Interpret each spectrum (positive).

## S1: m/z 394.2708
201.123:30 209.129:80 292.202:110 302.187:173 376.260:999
Ion C21H36N3O4+, likely [M+H]+ of C21H35N3O4; structure open. (p = 0.78). Retention time: 631 s.
Assigned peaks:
  376.260 = C21H34N3O3+
  302.187 = C19H26O3+•
  292.202 = C16H26N3O2+
  209.129 = C11H17N2O2+
Candidates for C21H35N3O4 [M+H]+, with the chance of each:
  0.10 CC(C)(C)C(=O)NCC1OC(Cc2cc(CN3CCCCC3)on2)CCC1O (in silico)
  0.90 something else

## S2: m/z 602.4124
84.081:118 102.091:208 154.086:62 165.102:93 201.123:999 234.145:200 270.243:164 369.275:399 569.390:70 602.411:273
Low-mass fragments fit 84.081 C5H10N+. Retention time: 616 s.

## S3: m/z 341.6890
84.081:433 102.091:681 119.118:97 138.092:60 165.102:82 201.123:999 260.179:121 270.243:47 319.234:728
Low-mass fragments fit 138.092 C8H12NO+, 119.118 C5H15N2O+, 84.081 C5H10N+. Commonly read as 84.081 (lysine or pipecolate immonium), though other structures fit. Retention time: 596 s.

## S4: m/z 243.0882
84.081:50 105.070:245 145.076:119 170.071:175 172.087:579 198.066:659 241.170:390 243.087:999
[M+H]+ of C12H10N4O2, probably lumichrome, Cc1cc2nc3[nH]c(=O)[nH]c(=O)c3nc2cc1C. Class: Pteridines and derivatives. (p = 0.89). Retention time: 379 s.
Assigned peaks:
  243.087 = precursor
  198.066 = C11H8N3O+
  172.087 = C10H10N3+
  170.071 = C10H8N3+
  145.076 = C9H9N2+
  105.070 = C8H9+
Candidates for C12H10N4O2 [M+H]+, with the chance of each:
  0.89 lumichrome, Cc1cc2nc3[nH]c(=O)[nH]c(=O)c3nc2cc1C
  0.11 something else

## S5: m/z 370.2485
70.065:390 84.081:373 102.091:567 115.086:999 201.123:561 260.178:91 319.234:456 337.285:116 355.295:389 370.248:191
Low-mass fragments fit 115.086 C5H11N2O+, 84.081 C5H10N+, 70.065 C4H8N+. Commonly read as 84.081 (lysine or pipecolate immonium), 70.065 (proline immonium), though other structures fit. Retention time: 634 s.

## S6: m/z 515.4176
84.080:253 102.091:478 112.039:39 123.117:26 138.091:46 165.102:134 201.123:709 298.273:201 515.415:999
Ion C27H55N4O5+, likely [M+H]+ of C27H54N4O5; structure open. Class: Fatty Acyls. (p = 0.77). Retention time: 648 s.
Assigned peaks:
  515.415 = precursor
  298.273 = C18H36NO2+
  138.091 = C8H12NO+
  112.039 = C5H6NO2+
  102.091 = C5H12NO+
  84.080 = C5H10N+

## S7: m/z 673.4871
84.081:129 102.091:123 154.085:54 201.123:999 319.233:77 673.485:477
Ion formula probably C33H65N6O8+. Class: Fatty Acyls. A better scan would help confirm this. (p = 0.86). Retention time: 572 s.
Assigned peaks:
  673.485 = precursor
  319.233 = C14H31N4O4+
  154.085 = C8H12NO2+
  102.091 = C5H12NO+
  84.081 = C5H10N+

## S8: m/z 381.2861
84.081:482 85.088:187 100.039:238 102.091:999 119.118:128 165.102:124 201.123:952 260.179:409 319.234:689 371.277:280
Low-mass fragments fit 119.118 C5H15N2O+, 100.039 C4H6NO2+, 84.081 C5H10N+. Commonly read as 84.081 (lysine or pipecolate immonium), though other structures fit. Retention time: 635 s.

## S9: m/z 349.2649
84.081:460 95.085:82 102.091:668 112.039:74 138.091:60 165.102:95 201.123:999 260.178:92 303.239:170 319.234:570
Low-mass fragments fit 112.039 C5H6NO2+, 95.085 C7H11+, 84.081 C5H10N+. Commonly read as 84.081 (lysine or pipecolate immonium), though other structures fit. Retention time: 626 s.

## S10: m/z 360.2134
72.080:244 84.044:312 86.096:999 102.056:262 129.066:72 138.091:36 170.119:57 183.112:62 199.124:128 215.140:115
[M+H]+ of C16H29N3O6; a weak lead is Glu-Val-Leu, CC(C)CC(NC(=O)C(NC(=O)C(N)CCC(=O)O)C(C)C)C(=O)O or something close to it. Class: Polypeptides. (p = 0.52). Retention time: 153 s.
Assigned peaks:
  215.140 = C10H19N2O3+
  199.124 = C13H15N2+
  183.112 = C9H15N2O2+
  129.066 = C5H9N2O2+
  102.056 = C4H8NO2+
  86.096 = C5H12N+
  84.044 = C4H6NO+
  72.080 = C4H10N+
Candidates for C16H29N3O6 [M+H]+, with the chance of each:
  0.30 Glu-Val-Ile, CCC(C)C(NC(=O)C(NC(=O)C(N)CCC(=O)O)C(C)C)C(=O)O
  0.10 Glu-Val-Leu, CC(C)CC(NC(=O)C(NC(=O)C(N)CCC(=O)O)C(C)C)C(=O)O
  0.60 something else

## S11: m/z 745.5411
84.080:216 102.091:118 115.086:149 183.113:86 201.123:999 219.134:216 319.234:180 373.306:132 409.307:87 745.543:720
Low-mass fragments fit 115.086 C5H11N2O+, 84.080 C5H10N+. Commonly read as 84.080 (lysine or pipecolate immonium), though other structures fit. Retention time: 636 s.

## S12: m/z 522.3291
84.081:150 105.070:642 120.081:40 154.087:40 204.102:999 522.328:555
Low-mass fragments fit 105.070 C8H9+, 84.081 C5H10N+. Commonly read as 84.081 (lysine or pipecolate immonium), though other structures fit. Candidate ion formulas, none certain: C25H48NO10+ (100% of fragment height). Retention time: 390 s.

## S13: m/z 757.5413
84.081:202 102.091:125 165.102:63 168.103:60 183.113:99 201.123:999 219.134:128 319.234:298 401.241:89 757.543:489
Ion formula probably C38H73N6O9+. (p = 0.58). Retention time: 635 s.
Assigned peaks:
  757.543 = precursor
  319.234 = C14H31N4O4+
  183.113 = C9H15N2O2+
  168.103 = C9H14NO2+
  102.091 = C5H12NO+
  84.081 = C5H10N+

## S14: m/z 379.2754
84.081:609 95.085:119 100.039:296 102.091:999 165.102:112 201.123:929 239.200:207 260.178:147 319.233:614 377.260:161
Low-mass fragments fit 100.039 C4H6NO2+, 95.085 C7H11+, 84.081 C5H10N+. Commonly read as 84.081 (lysine or pipecolate immonium), though other structures fit. Retention time: 642 s.

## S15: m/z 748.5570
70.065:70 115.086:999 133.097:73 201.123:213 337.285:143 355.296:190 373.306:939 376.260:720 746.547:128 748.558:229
Low-mass fragments fit 115.086 C5H11N2O+, 70.065 C4H8N+. Retention time: 634 s.

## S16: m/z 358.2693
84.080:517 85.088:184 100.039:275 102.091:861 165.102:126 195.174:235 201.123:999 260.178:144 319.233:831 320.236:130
Ion formula probably C18H36N3O4+. This spectrum alone may not be enough to confirm it. (p = 0.63). Retention time: 640 s.
Assigned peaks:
  260.178 = C17H24O2+•
  195.174 = C13H23O+
  102.091 = C5H12NO+
  100.039 = C4H6NO2+
  84.080 = C5H10N+

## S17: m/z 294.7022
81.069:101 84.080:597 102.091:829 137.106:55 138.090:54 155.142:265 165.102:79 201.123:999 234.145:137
Low-mass fragments fit 84.080 C5H10N+, 81.069 C6H9+. Commonly read as 84.080 (lysine or pipecolate immonium), though other structures fit. Retention time: 591 s.

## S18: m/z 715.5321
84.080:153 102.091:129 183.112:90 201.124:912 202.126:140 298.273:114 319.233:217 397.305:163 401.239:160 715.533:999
[M+H]+ of C36H70N6O8; a weak lead is CCCCCCCCCCCCC(=O)N(O)CCCCCNC(=O)CCC(=O)N(O)CCCCCNC(=O)CCC(=O)N(O)CCCCCN or something close to it. Class: Fatty Acyls. (p = 0.52). Retention time: 645 s.
Assigned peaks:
  715.533 = precursor
  401.239 = C18H33N4O6+
  397.305 = C22H41N2O4+
  319.233 = C14H31N4O4+
  298.273 = C18H36NO2+
  183.112 = C9H15N2O2+
  102.091 = C5H12NO+
  84.080 = C5H10N+
Candidates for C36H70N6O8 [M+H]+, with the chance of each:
  0.33 CCCCCCCCCCCCC(=O)N(O)CCCCCNC(=O)CCC(=O)N(O)CCCCCNC(=O)CCC(=O)N(O)CCCCCN
  0.29 CC(C)CCCCCCCCCC(=O)N(O)CCCCCNC(=O)CCC(=O)N(O)CCCCCNC(=O)CCC(=O)N(O)CCCCCN
  0.38 something else

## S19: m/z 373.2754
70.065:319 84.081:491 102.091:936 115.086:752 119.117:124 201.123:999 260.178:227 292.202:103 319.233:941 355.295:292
Low-mass fragments fit 119.117 C5H15N2O+, 115.086 C5H11N2O+, 84.081 C5H10N+, 70.065 C4H8N+. Commonly read as 84.081 (lysine or pipecolate immonium), 70.065 (proline immonium), though other structures fit. Retention time: 638 s.

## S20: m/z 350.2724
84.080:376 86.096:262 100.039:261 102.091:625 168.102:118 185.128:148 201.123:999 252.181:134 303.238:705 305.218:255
Low-mass fragments fit 100.039 C4H6NO2+, 86.096 C5H12N+, 84.080 C5H10N+. Commonly read as 86.096 (leucine or isoleucine immonium), 84.080 (lysine or pipecolate immonium), though other structures fit. Retention time: 642 s.

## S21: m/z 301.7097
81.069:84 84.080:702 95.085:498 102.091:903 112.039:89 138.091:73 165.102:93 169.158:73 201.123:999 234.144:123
Low-mass fragments fit 95.085 C7H11+, 84.080 C5H10N+, 81.069 C6H9+. Commonly read as 84.080 (lysine or pipecolate immonium), though other structures fit. Retention time: 622 s.

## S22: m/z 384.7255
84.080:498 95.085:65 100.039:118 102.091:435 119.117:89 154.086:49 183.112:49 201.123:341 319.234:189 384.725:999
Low-mass fragments fit 119.117 C5H15N2O+, 100.039 C4H6NO2+, 95.085 C7H11+, 84.080 C5H10N+. Commonly read as 84.080 (lysine or pipecolate immonium), though other structures fit. Retention time: 641 s.

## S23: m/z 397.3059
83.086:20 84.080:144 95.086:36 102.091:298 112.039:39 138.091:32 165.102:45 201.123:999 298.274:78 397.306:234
Ion formula probably C22H41N2O4+. (p = 0.60). Retention time: 644 s.
Assigned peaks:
  397.306 = precursor
  298.274 = C18H36NO2+
  102.091 = C5H12NO+
  84.080 = C5H10N+

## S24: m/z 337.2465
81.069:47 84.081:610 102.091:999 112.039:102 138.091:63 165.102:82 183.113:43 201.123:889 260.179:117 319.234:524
Candidate ion formulas, none certain: C19H33N2O3+ (80% of fragment height). If right, neutral C19H32N2O3, [M+H]+. If C19H33N2O3+: peaks explained: 183.113 C9H15N2O2+, 138.091 C8H12NO+, 112.039 C5H6NO2+, 102.091 C5H12NO+, 84.081 C5H10N+, 81.069 C6H9+. Retention time: 572 s.

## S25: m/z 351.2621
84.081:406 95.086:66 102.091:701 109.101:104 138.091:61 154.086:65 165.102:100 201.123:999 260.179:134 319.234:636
Low-mass fragments fit 109.101 C8H13+, 95.086 C7H11+, 84.081 C5H10N+. Commonly read as 84.081 (lysine or pipecolate immonium), though other structures fit. Retention time: 626 s.

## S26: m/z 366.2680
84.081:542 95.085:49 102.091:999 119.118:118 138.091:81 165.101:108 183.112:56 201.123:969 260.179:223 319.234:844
Low-mass fragments fit 119.118 C5H15N2O+, 84.081 C5H10N+. Commonly read as 84.081 (lysine or pipecolate immonium), though other structures fit. Retention time: 604 s.

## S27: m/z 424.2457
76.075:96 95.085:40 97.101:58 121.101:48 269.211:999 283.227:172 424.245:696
Ion formula probably C19H39NO7P+. (p = 0.61). Retention time: 627 s.
Assigned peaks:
  424.245 = precursor
  283.227 = C17H31O3+
  269.211 = C16H29O3+
  121.101 = C9H13+
  97.101 = C7H13+
  76.075 = C3H10NO+

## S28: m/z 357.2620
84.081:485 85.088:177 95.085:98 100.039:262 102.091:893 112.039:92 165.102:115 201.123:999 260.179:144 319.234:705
Low-mass fragments fit 112.039 C5H6NO2+, 100.039 C4H6NO2+, 95.085 C7H11+, 84.081 C5H10N+. Commonly read as 84.081 (lysine or pipecolate immonium), though other structures fit. Retention time: 628 s.

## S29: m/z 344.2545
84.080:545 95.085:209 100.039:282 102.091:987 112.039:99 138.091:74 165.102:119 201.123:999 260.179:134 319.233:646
Ion C17H34N3O4+, likely [M+H]+ of C17H33N3O4; structure open. (p = 0.81). Retention time: 598 s.
Assigned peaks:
  138.091 = C8H12NO+
  112.039 = C5H6NO2+
  102.091 = C5H12NO+
  100.039 = C4H6NO2+
  95.085 = C7H11+
  84.080 = C5H10N+

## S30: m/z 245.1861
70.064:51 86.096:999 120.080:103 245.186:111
[M+H]+ of C12H24N2O3; a weak lead is H-Leu-Ile-OH, CCC(C)C(NC(=O)C(N)CC(C)C)C(=O)O or something close to it. Class: Carboxylic acids and derivatives. (p = 0.57). Retention time: 168 s.
Assigned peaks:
  245.186 = precursor
  120.080 = C8H10N+
  86.096 = C5H12N+
  70.064 = C4H8N+

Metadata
Source: Tenacibaculum
Mass spectrometer: impact II
Study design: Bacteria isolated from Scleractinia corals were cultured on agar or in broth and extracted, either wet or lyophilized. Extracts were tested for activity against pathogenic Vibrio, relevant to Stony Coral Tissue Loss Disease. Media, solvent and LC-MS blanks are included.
Extract: Wet
Medium: agar
Strain: Cn-5-1
Study: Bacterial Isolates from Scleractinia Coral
